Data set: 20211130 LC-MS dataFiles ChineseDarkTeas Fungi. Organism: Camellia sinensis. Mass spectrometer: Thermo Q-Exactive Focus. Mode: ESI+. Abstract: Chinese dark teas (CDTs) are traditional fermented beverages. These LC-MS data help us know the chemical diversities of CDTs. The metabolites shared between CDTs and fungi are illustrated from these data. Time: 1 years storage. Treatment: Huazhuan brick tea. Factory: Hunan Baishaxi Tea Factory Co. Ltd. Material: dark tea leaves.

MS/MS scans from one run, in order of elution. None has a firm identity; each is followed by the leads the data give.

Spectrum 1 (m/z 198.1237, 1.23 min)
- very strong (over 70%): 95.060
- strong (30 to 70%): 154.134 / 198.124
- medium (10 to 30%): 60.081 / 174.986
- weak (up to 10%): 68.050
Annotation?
[M+H]+ of C9H15N3O2, probably Hercynine, C[N+](C)(C)C(Cc1cnc[nH]1)C(=O)[O-]. Class: Carboxylic acids and derivatives. (p = 0.70).
Fragment ions: 60.081 C3H10N+ protonated trimethylamine; 68.050 C4H6N+; 95.060 C5H7N2+; 154.134 C8H16N3+; 198.124 C9H16N3O2+ (precursor)
Possible structures for C9H15N3O2 [M+H]+ (probability): Hercynine, C[N+](C)(C)C(Cc1cnc[nH]1)C(=O)[O-] 0.70; none of these 0.30

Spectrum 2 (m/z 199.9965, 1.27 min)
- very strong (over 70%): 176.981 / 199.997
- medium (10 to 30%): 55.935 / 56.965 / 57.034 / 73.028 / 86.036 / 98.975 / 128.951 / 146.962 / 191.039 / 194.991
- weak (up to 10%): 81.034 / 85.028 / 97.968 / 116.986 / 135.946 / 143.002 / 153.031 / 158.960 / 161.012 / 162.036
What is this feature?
Likely iron adduct ion: FeC2H9N4O2Na+. (p = 0.93)

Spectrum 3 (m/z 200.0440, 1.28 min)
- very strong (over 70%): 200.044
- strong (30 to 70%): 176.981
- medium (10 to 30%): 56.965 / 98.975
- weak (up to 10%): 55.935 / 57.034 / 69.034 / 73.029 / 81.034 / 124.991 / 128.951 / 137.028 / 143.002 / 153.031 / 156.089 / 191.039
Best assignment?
Small ions: 81.034 C5H5O+, 69.034 C4H5O+, 57.034 C3H5O+.

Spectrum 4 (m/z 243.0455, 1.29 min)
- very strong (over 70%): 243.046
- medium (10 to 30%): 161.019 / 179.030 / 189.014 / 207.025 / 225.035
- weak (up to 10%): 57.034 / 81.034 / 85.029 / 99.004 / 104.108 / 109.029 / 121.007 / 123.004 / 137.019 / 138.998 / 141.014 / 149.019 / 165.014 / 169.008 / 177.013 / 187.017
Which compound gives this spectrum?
Losses from the precursor: H2O to 225.035, 2 H2O to 207.025, 3 H2O to 189.014, CH2O2 + H2O to 179.030. Small ions: 109.029 C6H5O2+, 85.029 C4H5O2+, 81.034 C5H5O+, 57.034 C3H5O+.

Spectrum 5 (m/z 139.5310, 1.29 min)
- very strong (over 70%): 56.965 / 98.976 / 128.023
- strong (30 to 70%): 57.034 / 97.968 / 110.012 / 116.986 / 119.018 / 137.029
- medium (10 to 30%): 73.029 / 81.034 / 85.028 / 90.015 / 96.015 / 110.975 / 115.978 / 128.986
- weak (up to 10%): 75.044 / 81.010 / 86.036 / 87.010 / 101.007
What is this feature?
Unknown.

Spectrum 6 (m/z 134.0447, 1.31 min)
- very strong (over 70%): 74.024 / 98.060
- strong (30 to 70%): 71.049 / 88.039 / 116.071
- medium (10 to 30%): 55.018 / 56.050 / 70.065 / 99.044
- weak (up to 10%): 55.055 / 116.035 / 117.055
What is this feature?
[M+H]+ of C4H7NO4: Aspartic acid, NC(CC(=O)O)C(=O)O.

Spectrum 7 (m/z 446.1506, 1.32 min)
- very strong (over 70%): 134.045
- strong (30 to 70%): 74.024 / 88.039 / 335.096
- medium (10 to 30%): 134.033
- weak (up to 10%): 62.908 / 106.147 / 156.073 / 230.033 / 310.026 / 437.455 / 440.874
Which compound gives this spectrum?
Small ions: 88.039 C3H6NO2+, 74.024 C2H4NO2+.

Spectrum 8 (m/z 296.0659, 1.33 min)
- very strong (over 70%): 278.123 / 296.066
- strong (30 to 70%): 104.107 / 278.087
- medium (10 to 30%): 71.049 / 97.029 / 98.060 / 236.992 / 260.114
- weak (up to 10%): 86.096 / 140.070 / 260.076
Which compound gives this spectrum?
The ion is C8H20KNO6P+. A better scan would help confirm this.

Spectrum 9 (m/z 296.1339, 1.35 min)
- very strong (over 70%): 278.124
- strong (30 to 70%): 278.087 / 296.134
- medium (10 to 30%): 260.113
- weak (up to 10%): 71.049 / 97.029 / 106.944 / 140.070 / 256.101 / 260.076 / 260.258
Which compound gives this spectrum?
Best ion formula, uncertain: C11H22NO8+. Another ion of the same compound would help confirm this. (p = 0.87).
Fragment ions: 71.049 C4H7O+; 97.029 C5H5O2+; 140.070 C7H10NO2+; 260.113 C11H18NO6+; 278.124 C11H20NO7+; 296.134 C11H22NO8+ (precursor)

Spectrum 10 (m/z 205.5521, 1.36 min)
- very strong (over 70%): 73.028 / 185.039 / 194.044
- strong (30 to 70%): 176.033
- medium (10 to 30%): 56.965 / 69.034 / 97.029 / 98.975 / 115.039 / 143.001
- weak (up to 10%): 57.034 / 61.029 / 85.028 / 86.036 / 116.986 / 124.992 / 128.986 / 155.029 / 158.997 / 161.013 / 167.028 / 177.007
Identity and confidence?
Unknown.

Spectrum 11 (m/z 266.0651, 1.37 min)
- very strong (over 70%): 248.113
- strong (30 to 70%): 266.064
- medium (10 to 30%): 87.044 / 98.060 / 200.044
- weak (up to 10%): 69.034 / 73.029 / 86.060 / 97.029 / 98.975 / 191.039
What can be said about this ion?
Small ions: 98.060 C5H8NO+, 97.029 C5H5O2+, 87.044 C4H7O2+, 73.029 C3H5O2+.

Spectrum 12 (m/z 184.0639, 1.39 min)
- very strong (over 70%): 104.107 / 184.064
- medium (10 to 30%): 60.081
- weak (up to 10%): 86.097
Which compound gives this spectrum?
[M+H]+ of C5H13NO4S, probably choline sulfate, C[N+](C)(C)CCOS(=O)(=O)[O-]. Class: Organic sulfuric acids and derivatives. (p = 0.82).
Fragment ions: 60.081 C3H10N+ protonated trimethylamine; 86.097 C5H12N+; 104.107 C5H14NO+ choline; 184.064 C5H14NO4S+ (precursor)
Possible structures for C5H13NO4S [M+H]+ (probability): choline sulfate, C[N+](C)(C)CCOS(=O)(=O)[O-] 0.82; none of these 0.18

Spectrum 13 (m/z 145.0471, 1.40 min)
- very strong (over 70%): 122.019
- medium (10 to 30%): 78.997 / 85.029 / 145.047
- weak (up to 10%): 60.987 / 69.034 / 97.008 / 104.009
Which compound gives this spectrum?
The ion is C4H10NaO4+. Much of the strong signal is not assigned to this ion.

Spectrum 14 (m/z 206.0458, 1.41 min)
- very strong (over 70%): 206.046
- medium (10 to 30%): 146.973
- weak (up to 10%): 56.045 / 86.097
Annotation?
Likely formula C5H13NO4S ([M+Na]+, ion C5H13NNaO4S+). Class: Organic sulfuric acids and derivatives. (p = 0.87).
Fragment ions: 86.097 C5H12N+; 146.973 C2H4NaO4S+; 206.046 C5H13NNaO4S+ (precursor)
Possible structures for C5H13NO4S [M+Na]+ (probability): choline sulfate, C[N+](C)(C)CCOS(=O)(=O)[O-] 0.39; none of these 0.61

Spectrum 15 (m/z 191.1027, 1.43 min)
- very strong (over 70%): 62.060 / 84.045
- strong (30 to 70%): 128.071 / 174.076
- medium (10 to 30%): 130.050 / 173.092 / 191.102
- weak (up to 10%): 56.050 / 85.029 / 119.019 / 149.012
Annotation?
Tentatively n5-(2-hydroxyethyl)-l-glutamine, NC(CCC(=O)NCCO)C(=O)O (C7H14N2O4, [M+H]+). Class: Carboxylic acids and derivatives. (p = 0.64).
Fragment ions: 56.050 C3H6N+; 62.060 C2H8NO+; 84.045 C4H6NO+; 85.029 C4H5O2+; 128.071 C6H10NO2+; 130.050 C5H8NO3+; 173.092 C7H13N2O3+; 174.076 C7H12NO4+; 191.102 C7H15N2O4+ (precursor)
Possible structures for C7H14N2O4 [M+H]+ (probability): n5-(2-hydroxyethyl)-l-glutamine, NC(CCC(=O)NCCO)C(=O)O 0.64; 2-amino-5-(2-aminoethoxy)-5-oxopentanoic acid, NCCOC(=O)CCC(N)C(=O)O 0.12; none of these 0.24
